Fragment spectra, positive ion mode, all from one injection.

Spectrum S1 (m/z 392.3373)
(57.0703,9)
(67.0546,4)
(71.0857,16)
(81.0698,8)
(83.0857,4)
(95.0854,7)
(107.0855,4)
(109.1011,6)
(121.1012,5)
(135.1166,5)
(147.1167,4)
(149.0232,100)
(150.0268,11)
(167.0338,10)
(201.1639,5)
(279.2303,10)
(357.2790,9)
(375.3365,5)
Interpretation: Small ions: 109.1011 C8H13+, 95.0854 C7H11+, 81.0698 C6H9+, 71.0857 C5H11+, 57.0703 C4H9+. Formula: undetermined. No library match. Elutes at 264 s.

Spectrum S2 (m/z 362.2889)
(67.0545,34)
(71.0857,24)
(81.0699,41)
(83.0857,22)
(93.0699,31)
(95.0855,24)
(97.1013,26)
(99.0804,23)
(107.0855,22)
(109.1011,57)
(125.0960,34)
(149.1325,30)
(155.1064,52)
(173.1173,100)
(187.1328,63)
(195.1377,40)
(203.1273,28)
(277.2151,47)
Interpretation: C19H40NO5+; most likely C19H36O5 as [M+NH4]+. No structure assigned. Likely class: Fatty Acyls. Confidence 0.98. Elutes at 267 s.
Annotated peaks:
67.0545: C5H7+
71.0857: C5H11+
81.0699: C6H9+
83.0857: C6H11+
93.0699: C7H9+
95.0855: C7H11+
97.1013: C7H13+
99.0804: C6H11O+
107.0855: C8H11+
109.1011: C8H13+
125.0960: C8H13O+
149.1325: C11H17+
155.1064: C9H15O2+
173.1173: C9H17O3+
187.1328: C10H19O3+
195.1377: C12H19O2+
203.1273: C10H19O4+
277.2151: C18H29O2+ (CH11NO3 lost)

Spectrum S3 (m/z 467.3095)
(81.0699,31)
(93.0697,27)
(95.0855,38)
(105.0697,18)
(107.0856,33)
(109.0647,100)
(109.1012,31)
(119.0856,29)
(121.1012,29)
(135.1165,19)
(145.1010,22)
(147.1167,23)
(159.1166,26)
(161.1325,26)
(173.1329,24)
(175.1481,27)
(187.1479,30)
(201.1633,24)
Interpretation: Candidate ion formulas, none certain: C25H43N2O6+ (score 0.79, explains 100%). Top candidate: [M+H]+ of C25H42N2O6. If C25H43N2O6+: main product ions: 201.1633 C15H21+, 187.1479 C14H19+, 175.1481 C13H19+, 173.1329 C13H17+, 161.1325 C12H17+, 159.1166 C12H15+, 147.1167 C11H15+, 145.1010 C11H13+, 135.1165 C10H15+, 121.1012 C9H13+, 119.0856 C9H11+, 109.1012 C8H13+, 109.0647 C7H9O+, 107.0856 C8H11+, 105.0697 C8H9+, 95.0855 C7H11+, 93.0697 C7H9+, 81.0699 C6H9+. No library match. Elutes at 268 s.

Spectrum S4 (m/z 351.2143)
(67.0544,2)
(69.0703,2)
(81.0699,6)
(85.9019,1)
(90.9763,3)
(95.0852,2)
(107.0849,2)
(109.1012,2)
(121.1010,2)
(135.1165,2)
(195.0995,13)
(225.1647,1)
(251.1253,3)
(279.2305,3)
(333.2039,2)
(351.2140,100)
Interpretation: Tentative composition C20H31O5+. The call may need more than this one scan. Confidence 0.56. Elutes at 269 s.
Annotated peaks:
67.0544: C5H7+
69.0703: C5H9+
81.0699: C6H9+
95.0852: C7H11+
107.0849: C8H11+
109.1012: C8H13+
121.1010: C9H13+
135.1165: C10H15+
225.1647: C17H21+
279.2305: C18H31O2+ (C2O3 lost)
333.2039: C20H29O4+ (H2O lost)
351.2140: precursor

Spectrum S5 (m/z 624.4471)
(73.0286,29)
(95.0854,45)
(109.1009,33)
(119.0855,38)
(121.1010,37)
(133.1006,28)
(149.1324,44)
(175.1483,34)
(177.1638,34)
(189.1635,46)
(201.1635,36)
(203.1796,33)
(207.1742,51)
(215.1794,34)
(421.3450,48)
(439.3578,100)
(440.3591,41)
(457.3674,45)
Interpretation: The ion is C35H62NO8+. Confidence 0.99. Elutes at 269 s.
Annotated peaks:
73.0286: C3H5O2+
95.0854: C7H11+
109.1009: C8H13+
119.0855: C9H11+
121.1010: C9H13+
133.1006: C10H13+
149.1324: C11H17+
175.1483: C13H19+
177.1638: C13H21+
189.1635: C14H21+
201.1635: C15H21+
203.1796: C15H23+
207.1742: C14H23O+
215.1794: C16H23+
457.3674: C30H49O3+

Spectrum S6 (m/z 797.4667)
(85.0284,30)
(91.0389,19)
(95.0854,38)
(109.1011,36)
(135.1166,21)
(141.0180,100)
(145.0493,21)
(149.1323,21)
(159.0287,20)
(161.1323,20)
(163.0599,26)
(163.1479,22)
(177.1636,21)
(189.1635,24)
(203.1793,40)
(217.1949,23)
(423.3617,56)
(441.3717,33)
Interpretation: [M+H]+ of C42H68O14; a weak lead is Soyasaponin III, CC1(C)CC(O)C2(C)CCC3(C)C(=CCC4C5(C)CCC(OC6OC(C(=O)O)C(O)C(O)C6OC6OC(CO)C(O)C(O)C6O)C(C)(CO)C5CCC43C)C2C1 or something close to it. Confidence 0.52. Elutes at 269 s.
Annotated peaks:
85.0284: C4H5O2+
91.0389: C3H7O3+
95.0854: C7H11+
109.1011: C8H13+
135.1166: C10H15+
141.0180: C6H5O4+
145.0493: C6H9O4+
149.1323: C11H17+
159.0287: C6H7O5+
161.1323: C12H17+
163.0599: C6H11O5+
163.1479: C12H19+
177.1636: C13H21+
189.1635: C14H21+
203.1793: C15H23+
217.1949: C16H25+
423.3617: C30H47O+
441.3717: C30H49O2+
Chance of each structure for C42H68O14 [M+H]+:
Soyasaponin III, CC1(C)CC(O)C2(C)CCC3(C)C(=CCC4C5(C)CCC(OC6OC(C(=O)O)C(O)C(O)C6OC6OC(CO)C(O)C(O)C6O)C(C)(CO)C5CCC43C)C2C1: 29%
not listed: 71%

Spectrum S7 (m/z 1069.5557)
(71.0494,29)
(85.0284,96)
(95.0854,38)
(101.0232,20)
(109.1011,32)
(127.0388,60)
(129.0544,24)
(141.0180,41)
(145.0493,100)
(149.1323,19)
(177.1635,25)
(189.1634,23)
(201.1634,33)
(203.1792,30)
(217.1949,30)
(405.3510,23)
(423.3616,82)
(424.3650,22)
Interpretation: Likely Soyasaponin bg, CC1=C(O)C(=O)CC(OC2CC(C)(C)CC3C4=CCC5C6(C)CCC(OC7OC(C(=O)O)C(O)C(O)C7OC7OC(CO)C(O)C(O)C7OC7OC(C)C(O)C(O)C7O)C(C)(CO)C6CCC5(C)C4(C)CCC23C)O1 or a close isomer (C54H84O21, [M+H]+). Confidence 0.90. Elutes at 276 s.
Annotated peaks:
71.0494: C4H7O+
85.0284: C4H5O2+
95.0854: C7H11+
101.0232: C4H5O3+
109.1011: C8H13+
127.0388: C6H7O3+
129.0544: C6H9O3+
141.0180: C6H5O4+
145.0493: C6H9O4+
149.1323: C11H17+
177.1635: C13H21+
189.1634: C14H21+
201.1634: C15H21+
203.1792: C15H23+
217.1949: C16H25+
405.3510: C30H45+
423.3616: C30H47O+
Chance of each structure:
Soyasaponin bg, CC1=C(O)C(=O)CC(OC2CC(C)(C)CC3C4=CCC5C6(C)CCC(OC7OC(C(=O)O)C(O)C(O)C7OC7OC(CO)C(O)C(O)C7OC7OC(C)C(O)C(O)C7O)C(C)(CO)C6CCC5(C)C4(C)CCC23C)O1 as [M+H]+: 21%
Primulic acid, CC1OC(OC2C(OC3CCC4(C)C(CCC5(C)C4CC=C4C6CC(C)(C)CCC6(CO)C(O)CC45C)C3(C)C)OC(C(=O)O)C(OC3OC(COC4OC(CO)C(O)C(O)C4O)C(O)C(O)C3O)C2O)C(O)C(O)C1O as [M+H-2H2O]+: 3%
not listed: 76%

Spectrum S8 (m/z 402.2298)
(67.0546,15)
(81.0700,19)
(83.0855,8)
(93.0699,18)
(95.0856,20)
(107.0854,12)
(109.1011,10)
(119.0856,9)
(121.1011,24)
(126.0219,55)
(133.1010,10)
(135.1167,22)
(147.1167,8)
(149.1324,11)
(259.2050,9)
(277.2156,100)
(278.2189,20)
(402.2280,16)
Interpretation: Tentatively the lipid FA 18:3;O amide of taurine (C20H35NO5S, [M+H]+). Confidence 0.62. Elutes at 276 s.
Annotated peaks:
67.0546: C5H7+
81.0700: C6H9+
83.0855: C6H11+
93.0699: C7H9+
95.0856: C7H11+
107.0854: C8H11+
109.1011: C8H13+
119.0856: C9H11+
121.1011: C9H13+
126.0219: C2H8NO3S+
133.1010: C10H13+
135.1167: C10H15+
147.1167: C11H15+
149.1324: C11H17+
259.2050: C18H27O+
277.2156: C18H29O2+
402.2280: precursor

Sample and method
Species: Mus musculus
Instrument: Q Exactive
Strain: C57BL/6N
Method: C18 UHPLC, Q Exactive, positive mode
Material: feces
Study: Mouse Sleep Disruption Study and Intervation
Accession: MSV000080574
